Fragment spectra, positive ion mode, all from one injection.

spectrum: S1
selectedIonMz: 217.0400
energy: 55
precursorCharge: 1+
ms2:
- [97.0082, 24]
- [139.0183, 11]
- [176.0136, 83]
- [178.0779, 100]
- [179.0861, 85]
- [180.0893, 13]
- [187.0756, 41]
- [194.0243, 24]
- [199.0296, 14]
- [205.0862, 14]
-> Losses from the precursor: H2O to 199.0296. No confident formula. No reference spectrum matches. Retention time: 473 s.

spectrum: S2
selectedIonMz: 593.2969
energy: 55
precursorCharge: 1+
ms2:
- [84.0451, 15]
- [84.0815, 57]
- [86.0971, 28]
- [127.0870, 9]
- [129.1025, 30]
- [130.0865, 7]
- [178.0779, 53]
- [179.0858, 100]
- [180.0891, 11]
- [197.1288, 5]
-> Low-mass fragments fit 130.0865 C6H12NO2+, 129.1025 C6H13N2O+, 127.0870 C6H11N2O+, 86.0971 C5H12N+, 84.0815 C5H10N+, 84.0451 C4H6NO+. Often a marker: 86.0971 (leucine or isoleucine immonium), 84.0815 (lysine or pipecolate immonium); isomers are possible. No confident formula. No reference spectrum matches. Retention time: 474 s.

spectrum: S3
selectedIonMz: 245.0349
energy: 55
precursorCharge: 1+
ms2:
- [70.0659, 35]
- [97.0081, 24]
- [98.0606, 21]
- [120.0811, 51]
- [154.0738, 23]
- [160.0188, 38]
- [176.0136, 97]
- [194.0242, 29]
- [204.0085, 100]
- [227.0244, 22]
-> Losses from the precursor: H2O to 227.0244. Low-mass fragments fit 98.0606 C5H8NO+, 70.0659 C4H8N+. Often a marker: 70.0659 (proline immonium); isomers are possible. No confident formula. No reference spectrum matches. Retention time: 475 s.

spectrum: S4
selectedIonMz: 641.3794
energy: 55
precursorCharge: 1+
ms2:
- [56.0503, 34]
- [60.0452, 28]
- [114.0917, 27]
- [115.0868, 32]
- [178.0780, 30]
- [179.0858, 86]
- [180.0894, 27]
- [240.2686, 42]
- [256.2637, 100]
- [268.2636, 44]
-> Low-mass fragments fit 115.0868 C5H11N2O+, 114.0917 C6H12NO+. No confident formula. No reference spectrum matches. Retention time: 477 s.

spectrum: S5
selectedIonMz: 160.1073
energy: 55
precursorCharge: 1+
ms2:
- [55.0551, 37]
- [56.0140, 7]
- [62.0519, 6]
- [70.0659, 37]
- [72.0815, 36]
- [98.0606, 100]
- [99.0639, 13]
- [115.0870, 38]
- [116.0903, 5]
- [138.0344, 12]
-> Losses from the precursor: CH3NO to 115.0870. Best ion formula, uncertain: C6H14N3O2+. Retention time: 477 s.

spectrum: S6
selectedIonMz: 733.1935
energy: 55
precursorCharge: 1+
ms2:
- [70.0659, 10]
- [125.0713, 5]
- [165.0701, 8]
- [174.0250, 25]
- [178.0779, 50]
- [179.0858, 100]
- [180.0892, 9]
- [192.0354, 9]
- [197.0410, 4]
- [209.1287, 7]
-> Low-mass fragments fit 125.0713 C6H9N2O+, 70.0659 C4H8N+. No confident formula. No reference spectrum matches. Retention time: 478 s.

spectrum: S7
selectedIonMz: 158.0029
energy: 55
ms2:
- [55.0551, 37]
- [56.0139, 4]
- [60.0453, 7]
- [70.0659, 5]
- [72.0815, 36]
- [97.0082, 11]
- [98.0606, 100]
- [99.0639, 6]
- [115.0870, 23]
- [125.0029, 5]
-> No confident formula. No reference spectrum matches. The spectrum may be mixed. Retention time: 478 s.

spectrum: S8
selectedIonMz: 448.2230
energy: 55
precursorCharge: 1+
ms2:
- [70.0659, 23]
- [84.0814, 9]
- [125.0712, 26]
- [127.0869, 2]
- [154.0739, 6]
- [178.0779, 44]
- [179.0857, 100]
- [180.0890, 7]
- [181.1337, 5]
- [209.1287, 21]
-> Fragment formulas: 209.1287 C11H17N2O2+, 181.1337 C10H17N2O+, 179.0857 C14H11+, 125.0712 C6H9N2O+, 84.0814 C5H10N+, 70.0659 C4H8N+. Likely formula C26H29N3O4 ([M+H]+, ion C26H30N3O4+). Retention time: 479 s.
Ranked candidates for C26H29N3O4 [M+H]+: O=C(NCCCCC1NC(=O)C2CCCN2C1=O)OCC1c2ccccc2-c2ccccc21 (in silico) (16%) | not listed (84%)

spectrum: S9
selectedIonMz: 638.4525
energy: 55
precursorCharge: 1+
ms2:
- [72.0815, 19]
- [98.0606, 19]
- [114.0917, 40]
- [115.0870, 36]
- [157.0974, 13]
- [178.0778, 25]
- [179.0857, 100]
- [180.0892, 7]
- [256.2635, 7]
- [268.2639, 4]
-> Low-mass fragments fit 115.0870 C5H11N2O+, 114.0917 C6H12NO+, 98.0606 C5H8NO+, 72.0815 C4H10N+. No confident formula. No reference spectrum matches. Retention time: 480 s.

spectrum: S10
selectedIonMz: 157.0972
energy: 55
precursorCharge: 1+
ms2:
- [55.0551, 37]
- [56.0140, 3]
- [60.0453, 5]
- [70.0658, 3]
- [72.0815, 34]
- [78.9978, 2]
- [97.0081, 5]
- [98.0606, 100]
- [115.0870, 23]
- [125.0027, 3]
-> Losses from the precursor: C2H2O to 115.0870. Assigned ions: 115.0870 C5H11N2O+, 98.0606 C5H8NO+, 72.0815 C4H10N+, 60.0453 C2H6NO+, 55.0551 C4H7+. Likely formula C7H12N2O2 ([M+H]+, ion C7H13N2O2+). Retention time: 481 s.

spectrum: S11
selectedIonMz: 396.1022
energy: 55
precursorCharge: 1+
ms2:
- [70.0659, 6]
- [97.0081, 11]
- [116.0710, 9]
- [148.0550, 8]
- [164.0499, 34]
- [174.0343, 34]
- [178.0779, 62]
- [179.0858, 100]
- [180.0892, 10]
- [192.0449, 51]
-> Low-mass fragments fit 116.0710 C5H10NO2+, 70.0659 C4H8N+. No confident formula. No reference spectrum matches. Retention time: 487 s.

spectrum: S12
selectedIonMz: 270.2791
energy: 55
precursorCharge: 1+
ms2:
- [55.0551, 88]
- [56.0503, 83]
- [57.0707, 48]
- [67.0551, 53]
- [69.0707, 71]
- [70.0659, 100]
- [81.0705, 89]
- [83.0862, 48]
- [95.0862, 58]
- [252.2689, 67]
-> Losses from the precursor: H2O to 252.2689. Fragments: 81.0705 C6H9+, 70.0659 C4H8N+, 55.0551 C4H7+. Likely formula C17H35NO ([M+H]+, ion C17H36NO+). Retention time: 487 s.
Ranked candidates for C17H35NO [M+H]+: 1-deoxymethyl-3-dehydrosphinganine, CCCCCCCCCCCCCCCC(=O)CN (30%) | 2-aminoheptadec-3-en-1-ol, CCCCCCCCCCCCCC=CC(N)CO (4%) | not listed (66%)

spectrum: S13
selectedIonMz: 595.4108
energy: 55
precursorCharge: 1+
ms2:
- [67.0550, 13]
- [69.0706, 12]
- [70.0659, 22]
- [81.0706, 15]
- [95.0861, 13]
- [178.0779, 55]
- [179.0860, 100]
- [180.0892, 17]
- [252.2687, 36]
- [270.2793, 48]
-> Low-mass fragments fit 95.0861 C7H11+, 81.0706 C6H9+, 70.0659 C4H8N+, 69.0706 C5H9+, 67.0550 C5H7+. Often a marker: 70.0659 (proline immonium); isomers are possible. No confident formula. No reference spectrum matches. Retention time: 488 s.

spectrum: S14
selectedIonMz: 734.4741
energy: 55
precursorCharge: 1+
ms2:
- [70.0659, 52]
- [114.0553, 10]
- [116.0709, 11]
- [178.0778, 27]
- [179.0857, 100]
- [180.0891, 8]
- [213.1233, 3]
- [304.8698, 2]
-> Low-mass fragments fit 116.0709 C5H10NO2+, 114.0553 C5H8NO2+, 70.0659 C4H8N+. Often a marker: 70.0659 (proline immonium); isomers are possible. No confident formula. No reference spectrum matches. Retention time: 488 s.

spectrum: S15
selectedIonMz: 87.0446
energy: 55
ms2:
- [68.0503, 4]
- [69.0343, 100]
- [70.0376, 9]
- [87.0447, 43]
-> Losses from the precursor: H2O to 69.0343. Best ion formula, uncertain: C4H7O2+. Retention time: 489 s.

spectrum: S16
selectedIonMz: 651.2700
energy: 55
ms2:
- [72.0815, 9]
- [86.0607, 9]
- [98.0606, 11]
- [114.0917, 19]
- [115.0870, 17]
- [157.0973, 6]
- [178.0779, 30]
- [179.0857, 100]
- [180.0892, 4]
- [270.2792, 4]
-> Peaks explained: 179.0857 C14H11+, 114.0917 C6H12NO+. Best ion formula, uncertain: C38H39N2O8+. Retention time: 490 s.
Ranked candidates for C19H19NO4 [2M+H]+: Fmoc-GABA-OH, O=C(O)CCCNC(=O)OCC1c2ccccc2-c2ccccc21 (30%) | not listed (70%)

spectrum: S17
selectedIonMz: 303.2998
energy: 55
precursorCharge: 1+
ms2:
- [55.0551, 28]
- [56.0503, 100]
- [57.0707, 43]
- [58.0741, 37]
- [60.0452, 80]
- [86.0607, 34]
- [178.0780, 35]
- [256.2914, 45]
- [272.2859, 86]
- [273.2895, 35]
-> Low-mass fragments fit 86.0607 C4H8NO+. No confident formula. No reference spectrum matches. Retention time: 490 s.

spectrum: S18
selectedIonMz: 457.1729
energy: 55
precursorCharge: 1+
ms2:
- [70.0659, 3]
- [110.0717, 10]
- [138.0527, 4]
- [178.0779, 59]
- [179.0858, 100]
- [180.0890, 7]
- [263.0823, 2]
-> Likely formula C25H26N2O5 ([M+Na]+, ion C25H26N2NaO5+). This ion alone may not settle the call. Retention time: 491 s.

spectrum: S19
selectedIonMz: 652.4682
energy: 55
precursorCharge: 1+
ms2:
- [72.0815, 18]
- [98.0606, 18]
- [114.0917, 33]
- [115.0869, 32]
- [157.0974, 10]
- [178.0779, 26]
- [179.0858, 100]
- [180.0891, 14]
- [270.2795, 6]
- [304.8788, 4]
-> Low-mass fragments fit 115.0869 C5H11N2O+, 114.0917 C6H12NO+, 98.0606 C5H8NO+, 72.0815 C4H10N+. No confident formula. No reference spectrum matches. Retention time: 492 s.

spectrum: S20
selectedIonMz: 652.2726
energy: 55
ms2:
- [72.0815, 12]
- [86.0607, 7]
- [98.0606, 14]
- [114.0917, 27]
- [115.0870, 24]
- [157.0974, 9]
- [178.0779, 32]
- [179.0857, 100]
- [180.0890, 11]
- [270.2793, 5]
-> Low-mass fragments fit 157.0974 C7H13N2O2+, 115.0870 C5H11N2O+, 114.0917 C6H12NO+, 98.0606 C5H8NO+, 86.0607 C4H8NO+, 72.0815 C4H10N+. No confident formula. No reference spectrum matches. The spectrum may be mixed. Retention time: 492 s.

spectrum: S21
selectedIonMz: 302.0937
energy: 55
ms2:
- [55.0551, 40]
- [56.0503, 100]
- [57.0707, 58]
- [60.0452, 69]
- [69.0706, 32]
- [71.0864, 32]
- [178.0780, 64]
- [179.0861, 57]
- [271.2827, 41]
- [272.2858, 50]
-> Likely multiply charged ion. This ion alone may not settle the call. The spectrum may be mixed. Retention time: 492 s.

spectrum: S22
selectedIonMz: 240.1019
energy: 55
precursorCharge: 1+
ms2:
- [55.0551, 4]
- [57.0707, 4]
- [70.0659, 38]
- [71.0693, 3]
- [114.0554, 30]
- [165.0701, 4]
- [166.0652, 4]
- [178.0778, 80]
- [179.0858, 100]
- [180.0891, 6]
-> Likely formula C15H13NO2 ([M+H]+, ion C15H14NO2+). Retention time: 493 s.
Ranked candidates for C15H13NO2 [M+H]+: 9-Fluorenylmethyl carbamate, NC(=O)OCC1c2ccccc2-c2ccccc21 (47%) | not listed (53%)

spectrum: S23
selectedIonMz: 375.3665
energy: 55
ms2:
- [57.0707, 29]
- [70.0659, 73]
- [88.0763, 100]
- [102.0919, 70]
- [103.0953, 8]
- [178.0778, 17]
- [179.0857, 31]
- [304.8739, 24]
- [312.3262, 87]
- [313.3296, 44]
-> Best ion formula, uncertain: C22H48NO3+. What was isolated is the M+1 isotope of that ion. The spectrum may be mixed. Retention time: 494 s.

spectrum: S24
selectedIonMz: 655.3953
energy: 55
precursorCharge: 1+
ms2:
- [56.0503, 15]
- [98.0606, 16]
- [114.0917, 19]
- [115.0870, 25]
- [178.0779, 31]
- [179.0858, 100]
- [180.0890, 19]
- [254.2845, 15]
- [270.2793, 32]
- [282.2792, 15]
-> Low-mass fragments fit 115.0870 C5H11N2O+, 114.0917 C6H12NO+, 98.0606 C5H8NO+. No confident formula. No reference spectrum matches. Retention time: 494 s.

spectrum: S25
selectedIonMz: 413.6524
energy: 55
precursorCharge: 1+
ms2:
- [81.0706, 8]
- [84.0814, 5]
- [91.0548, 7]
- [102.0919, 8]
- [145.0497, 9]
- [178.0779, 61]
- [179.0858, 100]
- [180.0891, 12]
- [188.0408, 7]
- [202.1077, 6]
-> Low-mass fragments fit 102.0919 C5H12NO+, 91.0548 C7H7+, 84.0814 C5H10N+, 81.0706 C6H9+. No confident formula. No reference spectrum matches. Retention time: 495 s.

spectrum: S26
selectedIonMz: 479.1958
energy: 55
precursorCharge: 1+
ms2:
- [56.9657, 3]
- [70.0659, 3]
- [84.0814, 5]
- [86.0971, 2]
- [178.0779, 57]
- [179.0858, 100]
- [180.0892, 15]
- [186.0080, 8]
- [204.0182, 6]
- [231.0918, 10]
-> Best ion formula, uncertain: C30H27N2O4+. Retention time: 495 s.

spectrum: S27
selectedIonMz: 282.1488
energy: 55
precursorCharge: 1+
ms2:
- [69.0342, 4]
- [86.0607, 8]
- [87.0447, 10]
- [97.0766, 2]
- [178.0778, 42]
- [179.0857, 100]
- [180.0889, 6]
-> Fragment formulas: 179.0857 C14H11+, 87.0447 C4H7O2+. Likely formula C18H16O2 ([M+NH4]+, ion C18H20NO2+). Retention time: 496 s.
Ranked candidates: 9H-fluoren-9-ylmethyl 2-methylprop-2-enoate, C=C(C)C(=O)OCC1c2ccccc2-c2ccccc21 as [M+NH4]+ (21%) | 9H-fluoren-1-ylmethyl 2-methylprop-2-enoate, C=C(C)C(=O)OCc1cccc2c1Cc1ccccc1-2 as [M+NH4]+ (7%) | C=C(C)C(=O)OC1Cc2ccccc2-c2ccccc21 as [M+NH4]+ (in silico) (6%) | 9H-fluoren-9-ylmethyl 4-aminobutanoate, NCCCC(=O)OCC1c2ccccc2-c2ccccc21 as [M+H]+ (5%) | (9-methylfluoren-9-yl) 2-methylprop-2-enoate, C=C(C)C(=O)OC1(C)c2ccccc2-c2ccccc21 as [M+NH4]+ (4%) | not listed (57%)

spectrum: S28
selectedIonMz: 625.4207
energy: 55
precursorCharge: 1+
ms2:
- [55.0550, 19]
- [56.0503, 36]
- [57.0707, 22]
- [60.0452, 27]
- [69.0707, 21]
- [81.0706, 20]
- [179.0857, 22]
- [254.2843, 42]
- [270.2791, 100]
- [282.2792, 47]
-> Low-mass fragments fit 81.0706 C6H9+, 69.0707 C5H9+. No confident formula. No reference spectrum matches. Retention time: 496 s.

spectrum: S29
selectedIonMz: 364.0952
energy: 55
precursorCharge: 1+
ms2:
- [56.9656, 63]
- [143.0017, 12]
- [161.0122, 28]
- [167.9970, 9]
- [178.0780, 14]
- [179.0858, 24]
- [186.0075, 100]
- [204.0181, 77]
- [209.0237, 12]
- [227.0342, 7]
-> Best ion formula, uncertain: C19H19KNO4+. This ion alone may not settle the call. Retention time: 497 s.

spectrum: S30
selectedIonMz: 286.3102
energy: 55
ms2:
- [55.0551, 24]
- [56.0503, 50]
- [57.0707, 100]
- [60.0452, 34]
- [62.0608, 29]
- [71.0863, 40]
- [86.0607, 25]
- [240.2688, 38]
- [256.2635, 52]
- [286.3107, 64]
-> Losses from the precursor: C2H6O to 240.2688. Fragments: 57.0707 C4H9+, 56.0503 C3H6N+. Best ion formula, uncertain: C18H40NO+. The spectrum may be mixed. Retention time: 498 s.

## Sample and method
Organism or sample type: Bacteroides fragilis
Instrument: Thermo Q-Exactive HF
Time: 24 h
Material: microbial cells
Treatment: 13C-labelled inulin tracer
Strain: ATCC 25285
Method: Fmoc-derivatization-LC-HRMS
Project: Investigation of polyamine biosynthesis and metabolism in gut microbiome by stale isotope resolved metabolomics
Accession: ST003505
